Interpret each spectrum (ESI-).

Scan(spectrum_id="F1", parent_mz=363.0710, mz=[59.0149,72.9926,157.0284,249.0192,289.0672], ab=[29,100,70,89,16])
Fragment formulas: 72.9926 C2HO3-, 59.0149 C2H3O2-. Ion formula probably C17H15O9-. (p = 0.52). Retention time: 285 s. Energy setting: 30.

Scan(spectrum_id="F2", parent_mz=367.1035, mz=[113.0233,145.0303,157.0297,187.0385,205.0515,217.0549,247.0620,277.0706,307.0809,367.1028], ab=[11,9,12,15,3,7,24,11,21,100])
Precursor loses C2H4O2 to 307.0809, C6H10O5 to 205.0515, C6H12O6 to 187.0385. Retention time: 285 s. Energy setting: 30.

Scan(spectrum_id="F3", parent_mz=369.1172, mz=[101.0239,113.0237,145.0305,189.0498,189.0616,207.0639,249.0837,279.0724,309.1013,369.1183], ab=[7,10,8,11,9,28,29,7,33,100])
Composition C17H21O9-; not identified further. This scan alone may not settle the call. Retention time: 285 s. Energy setting: 30.

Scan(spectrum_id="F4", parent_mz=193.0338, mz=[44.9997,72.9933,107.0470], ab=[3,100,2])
Composition C6H9O7-; not identified further. (p = 0.96). Retention time: 285 s. Energy setting: 30.

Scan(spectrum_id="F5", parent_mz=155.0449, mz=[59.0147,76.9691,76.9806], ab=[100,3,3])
Ion formula probably C6H7N2O3-. Another ion of the same compound would help confirm this. (p = 0.89). Retention time: 286 s. Energy setting: 30.

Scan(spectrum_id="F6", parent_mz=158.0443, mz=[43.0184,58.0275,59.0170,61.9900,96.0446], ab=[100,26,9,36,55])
Ion formula probably C6H8NO4-. (p = 0.89). Retention time: 286 s. Energy setting: 30.

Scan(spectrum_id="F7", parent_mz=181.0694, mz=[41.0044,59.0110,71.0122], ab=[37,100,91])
[M-H]- of C6H14O6; a weak lead is Mannitol, OCC(O)C(O)C(O)C(O)CO or something close to it. (p = 0.51). Retention time: 286 s. Energy setting: 30.
Structure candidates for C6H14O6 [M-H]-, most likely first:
  Mannitol, OCC(O)C(O)C(O)C(O)CO (0.51)
  not listed (0.49)

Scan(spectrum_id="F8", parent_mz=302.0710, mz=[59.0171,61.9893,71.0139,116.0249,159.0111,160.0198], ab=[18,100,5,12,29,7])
Ion formula probably C8H16NO11-. Another ion of the same compound would help confirm this. (p = 0.52) The spectrum may be mixed. Retention time: 286 s. Energy setting: 30.

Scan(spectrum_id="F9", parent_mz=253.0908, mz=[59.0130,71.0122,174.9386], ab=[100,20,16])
Composition C9H17O8-; not identified further. (p = 0.98). Retention time: 286 s. Energy setting: 30.
Structure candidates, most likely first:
  2-(alpha-galactosyl)glycerol, OCC(CO)OC1OC(CO)C(O)C(O)C1O as [M-H]- (0.25)
  OCC(O)COC1OC(CO)C(O)C(O)C1O as [M-H]- (0.16)
  Eleutheroside C, CCOC1OC(CO)C(O)C(O)C1O as [M+HCOO]- (0.03)
  not listed (0.56)

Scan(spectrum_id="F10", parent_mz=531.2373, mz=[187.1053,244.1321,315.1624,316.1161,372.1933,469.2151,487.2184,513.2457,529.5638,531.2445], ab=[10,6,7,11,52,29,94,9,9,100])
Unknown. Retention time: 287 s. Energy setting: 30.

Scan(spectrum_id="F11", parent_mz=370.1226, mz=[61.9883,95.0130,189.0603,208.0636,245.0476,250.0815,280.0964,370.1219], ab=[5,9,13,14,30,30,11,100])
Ion formula probably C17H21O9-. What was isolated is the M+1 isotope of that ion. Retention time: 287 s. Energy setting: 30.

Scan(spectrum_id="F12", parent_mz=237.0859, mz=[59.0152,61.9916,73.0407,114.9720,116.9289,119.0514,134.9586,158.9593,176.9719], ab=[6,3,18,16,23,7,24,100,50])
Ion formula probably C11H13N2O4-. Much of the strong signal is not assigned to this ion. The spectrum may be mixed. Retention time: 288 s. Energy setting: 30.

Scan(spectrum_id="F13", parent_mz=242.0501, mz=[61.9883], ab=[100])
Composition C6H12NO9-; not identified further. This scan alone may not settle the call. (p = 0.96). Retention time: 288 s. Energy setting: 30.

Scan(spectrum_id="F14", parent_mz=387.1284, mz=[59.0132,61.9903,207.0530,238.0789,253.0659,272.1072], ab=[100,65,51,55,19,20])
Ion formula probably C17H23O10-. Another ion of the same compound would help confirm this. (p = 0.84). Retention time: 288 s. Energy setting: 30.

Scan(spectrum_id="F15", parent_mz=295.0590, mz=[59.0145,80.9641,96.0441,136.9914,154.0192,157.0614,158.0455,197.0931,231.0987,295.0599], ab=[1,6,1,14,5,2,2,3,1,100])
Ion formula probably C9H15N2O7S-. (p = 0.50). Retention time: 289 s. Energy setting: 30.

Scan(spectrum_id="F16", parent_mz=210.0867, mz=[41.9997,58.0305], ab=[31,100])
Likely formula C9H13N3O3 ([M-H]-, ion C9H12N3O3-). This scan alone may not settle the call. (p = 0.83). Retention time: 290 s. Energy setting: 30.
Structure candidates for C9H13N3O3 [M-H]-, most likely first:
  N-Acetyl-3-methylhistidine, CC(=O)NC(Cc1cncn1C)C(=O)O (0.42)
  not listed (0.58)

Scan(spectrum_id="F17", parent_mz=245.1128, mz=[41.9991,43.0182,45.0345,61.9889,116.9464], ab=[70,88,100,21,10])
Candidate ion formulas, none certain: C10H17N2O5- 0.80. By mass alone: 45.0345 C2H5O-, 43.0182 C2H3O-. Retention time: 290 s. Energy setting: 30.

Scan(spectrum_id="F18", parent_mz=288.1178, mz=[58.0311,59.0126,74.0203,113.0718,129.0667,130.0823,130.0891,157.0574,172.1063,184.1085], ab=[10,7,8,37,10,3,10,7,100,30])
By mass alone: 130.0891 C6H12NO2-, 59.0126 C2H3O2-, 58.0311 C2H4NO-. Retention time: 292 s. Energy setting: 30.

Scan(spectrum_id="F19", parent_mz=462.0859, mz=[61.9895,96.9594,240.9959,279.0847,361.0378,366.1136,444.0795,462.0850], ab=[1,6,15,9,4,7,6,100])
Candidate ion formulas, none certain: C21H20NO9S- 0.33. Precursor loses H2O to 444.0795. Retention time: 293 s. Energy setting: 30.

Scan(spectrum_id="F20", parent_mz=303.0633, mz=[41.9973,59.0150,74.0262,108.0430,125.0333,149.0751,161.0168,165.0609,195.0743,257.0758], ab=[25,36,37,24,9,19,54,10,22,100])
By mass alone: 74.0262 C2H4NO2-, 59.0150 C2H3O2-. Retention time: 293 s. Energy setting: 30.

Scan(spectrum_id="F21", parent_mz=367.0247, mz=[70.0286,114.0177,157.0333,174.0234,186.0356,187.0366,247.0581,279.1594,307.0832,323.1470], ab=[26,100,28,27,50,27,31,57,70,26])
By mass alone: 114.0177 C4H4NO3-, 70.0286 C3H4NO-. Retention time: 296 s. Energy setting: 30.

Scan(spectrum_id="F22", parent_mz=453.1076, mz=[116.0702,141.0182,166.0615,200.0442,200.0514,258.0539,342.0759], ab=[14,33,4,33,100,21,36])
Candidate ion formulas, none certain: C18H21N4O8S- 0.15. By mass alone: 116.0702 C5H10NO2-. Retention time: 296 s. Energy setting: 30.

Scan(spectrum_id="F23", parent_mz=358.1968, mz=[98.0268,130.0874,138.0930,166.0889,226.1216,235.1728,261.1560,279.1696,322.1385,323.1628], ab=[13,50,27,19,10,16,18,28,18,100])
Likely formula C16H29N3O6 ([M-H]-, ion C16H28N3O6-). This scan alone may not settle the call. (p = 0.92). Retention time: 297 s. Energy setting: 30.
Structure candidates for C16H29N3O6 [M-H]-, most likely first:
  Asp-Ile-Leu, CCC(C)C(NC(=O)C(N)CC(=O)O)C(=O)NC(CC(C)C)C(=O)O (0.04)
  Asp-Ile-Ile, CCC(C)C(NC(=O)C(NC(=O)C(N)CC(=O)O)C(C)CC)C(=O)O (0.04)
  Asp-Leu-Leu, CC(C)CC(NC(=O)C(CC(C)C)NC(=O)C(N)CC(=O)O)C(=O)O (0.03)
  Asp-Leu-Ile, CCC(C)C(NC(=O)C(CC(C)C)NC(=O)C(N)CC(=O)O)C(=O)O (0.03)
  not listed (0.86)

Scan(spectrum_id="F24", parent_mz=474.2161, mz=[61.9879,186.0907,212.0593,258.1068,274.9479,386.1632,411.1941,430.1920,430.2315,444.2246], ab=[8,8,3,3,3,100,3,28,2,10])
Ion formula probably C19H32N5O9-. (p = 0.68). Retention time: 297 s. Energy setting: 30.

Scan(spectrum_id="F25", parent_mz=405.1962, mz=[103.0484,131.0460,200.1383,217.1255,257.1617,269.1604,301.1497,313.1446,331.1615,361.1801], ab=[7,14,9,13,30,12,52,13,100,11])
Candidate ion formulas, none certain: C20H29N4O3S- 0.20. Retention time: 298 s. Energy setting: 30.

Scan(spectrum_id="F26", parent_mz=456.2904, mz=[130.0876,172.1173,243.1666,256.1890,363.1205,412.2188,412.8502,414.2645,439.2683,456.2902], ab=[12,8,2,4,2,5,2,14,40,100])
Ion formula probably C20H38N7O5-. This scan alone may not settle the call. (p = 0.77). Retention time: 299 s. Energy setting: 30.

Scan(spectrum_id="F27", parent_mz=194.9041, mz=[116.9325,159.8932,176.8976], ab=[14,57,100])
Likely inorganic or metal-containing ion. (p = 0.80). Retention time: 300 s. Energy setting: 30.

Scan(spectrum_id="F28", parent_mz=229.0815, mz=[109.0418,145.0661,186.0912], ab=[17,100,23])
Composition C9H13N2O5-; not identified further. This scan alone may not settle the call. Much of the strong signal is not assigned to this ion. Retention time: 300 s. Energy setting: 30.

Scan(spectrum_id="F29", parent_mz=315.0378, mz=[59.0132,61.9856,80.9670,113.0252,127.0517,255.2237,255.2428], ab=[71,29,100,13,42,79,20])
By mass alone: 113.0252 C5H5O3-, 59.0132 C2H3O2-. Retention time: 300 s. Energy setting: 30.

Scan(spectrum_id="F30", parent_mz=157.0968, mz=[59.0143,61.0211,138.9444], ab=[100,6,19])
Ion formula probably C7H13N2O2-. (p = 0.52) The spectrum may be mixed. Retention time: 301 s. Energy setting: 30.

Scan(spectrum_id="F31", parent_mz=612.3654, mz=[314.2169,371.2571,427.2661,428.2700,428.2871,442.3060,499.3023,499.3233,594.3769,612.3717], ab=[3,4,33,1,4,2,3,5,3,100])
Candidate ion formulas, none certain: C32H55NO8P- 0.48. Retention time: 302 s. Energy setting: 30.

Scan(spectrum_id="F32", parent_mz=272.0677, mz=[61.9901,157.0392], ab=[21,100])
Ion formula probably C10H14N3O4S-. This scan alone may not settle the call. (p = 0.86). Retention time: 302 s. Energy setting: 30.

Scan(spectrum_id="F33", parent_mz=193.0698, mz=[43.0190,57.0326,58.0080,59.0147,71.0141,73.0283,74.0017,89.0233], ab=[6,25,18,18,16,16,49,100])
Fragment formulas: 89.0233 C3H5O3-, 73.0283 C3H5O2-, 59.0147 C2H3O2-, 57.0326 C3H5O-. Likely formula C7H14O6 ([M-H]-, ion C7H13O6-). (p = 0.83). Retention time: 303 s. Energy setting: 30.

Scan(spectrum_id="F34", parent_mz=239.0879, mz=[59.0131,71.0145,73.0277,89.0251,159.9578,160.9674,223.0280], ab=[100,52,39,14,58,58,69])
By mass alone: 73.0277 C3H5O2-, 71.0145 C3H3O2-, 59.0131 C2H3O2-. The spectrum may be mixed. Retention time: 303 s. Energy setting: 30.

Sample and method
Instrument: ABI Sciex 6600 TripleTOF
Study design: Two symbiotic corals, the stony coral Galaxea fascicularis and the soft coral Clavularia inflata, were exposed to acute heat stress (33 °C for 72 h) or kept at 27 °C. Whole holobiont metabolomes were compared to identify lineage-specific thermal responses.
Run type: pooled QC
Method: HILIC, negative mode
Sample metadata: sample source: holobiont; material: Holobiont; chromatography: HILIC; ACQUITY UPLC BEH Amide (100 x 2.1mm,1.7um)
Data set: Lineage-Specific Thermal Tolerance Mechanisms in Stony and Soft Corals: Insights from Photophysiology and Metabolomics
